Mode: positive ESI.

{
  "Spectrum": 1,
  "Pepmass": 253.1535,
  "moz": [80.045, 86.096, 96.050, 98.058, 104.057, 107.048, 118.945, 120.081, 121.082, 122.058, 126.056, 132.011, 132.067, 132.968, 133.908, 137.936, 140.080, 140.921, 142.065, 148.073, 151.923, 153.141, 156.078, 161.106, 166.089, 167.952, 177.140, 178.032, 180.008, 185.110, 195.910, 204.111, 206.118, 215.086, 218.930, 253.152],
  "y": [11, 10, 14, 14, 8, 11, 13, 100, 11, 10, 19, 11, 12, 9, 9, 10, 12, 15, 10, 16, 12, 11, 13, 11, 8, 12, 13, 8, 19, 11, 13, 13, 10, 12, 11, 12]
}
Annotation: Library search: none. No confident formula. Fragments with one fitting formula: 120.081 C8H10N+, 86.096 C5H12N+. Possible markers: 120.081 (phenylalanine immonium). RT 1.7 min.

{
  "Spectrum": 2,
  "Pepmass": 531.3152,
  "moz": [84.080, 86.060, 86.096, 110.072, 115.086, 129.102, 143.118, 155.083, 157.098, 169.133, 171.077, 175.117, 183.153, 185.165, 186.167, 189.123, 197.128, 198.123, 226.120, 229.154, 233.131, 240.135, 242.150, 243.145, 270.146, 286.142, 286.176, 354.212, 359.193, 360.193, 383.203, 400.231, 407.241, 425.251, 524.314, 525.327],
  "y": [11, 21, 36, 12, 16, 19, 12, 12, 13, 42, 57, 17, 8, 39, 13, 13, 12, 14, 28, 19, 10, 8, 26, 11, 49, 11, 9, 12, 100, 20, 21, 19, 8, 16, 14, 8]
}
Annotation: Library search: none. No confident formula. Fragments with one fitting formula: 171.077 C7H11N2O3+, 169.133 C9H17N2O+, 143.118 C7H15N2O+, 129.102 C6H13N2O+, 115.086 C5H11N2O+, 86.096 C5H12N+, 86.060 C4H8NO+. Possible markers: 86.096 (leucine or isoleucine immonium). RT 2.4 min.

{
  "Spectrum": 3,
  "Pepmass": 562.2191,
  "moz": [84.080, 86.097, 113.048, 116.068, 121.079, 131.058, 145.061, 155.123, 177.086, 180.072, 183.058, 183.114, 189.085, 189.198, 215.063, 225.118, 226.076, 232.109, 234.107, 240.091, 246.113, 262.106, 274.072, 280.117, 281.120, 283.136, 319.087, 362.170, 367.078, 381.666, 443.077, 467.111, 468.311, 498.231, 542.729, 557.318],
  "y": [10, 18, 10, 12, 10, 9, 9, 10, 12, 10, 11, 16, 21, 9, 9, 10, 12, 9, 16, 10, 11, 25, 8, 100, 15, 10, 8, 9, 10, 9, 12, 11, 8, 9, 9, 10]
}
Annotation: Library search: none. No confident formula. Fragments with one fitting formula: 145.061 C5H9N2O3+, 84.080 C5H10N+. RT 1.5 min.

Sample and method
Organism or sample type: Bacteroides dorei
MS platform: maXis
Preparation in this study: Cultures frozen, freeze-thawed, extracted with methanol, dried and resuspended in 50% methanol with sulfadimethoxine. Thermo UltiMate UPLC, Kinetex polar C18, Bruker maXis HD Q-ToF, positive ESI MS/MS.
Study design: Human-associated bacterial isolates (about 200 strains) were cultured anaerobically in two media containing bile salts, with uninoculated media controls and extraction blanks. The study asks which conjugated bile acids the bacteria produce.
Extract: methanol
Time: 72 h anaerobic incubation
Method: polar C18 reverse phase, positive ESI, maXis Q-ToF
Strain: Bacteroides dorei CL03T12C01
Material: bacterial culture
Medium: fecal culture medium with bile salts
Project: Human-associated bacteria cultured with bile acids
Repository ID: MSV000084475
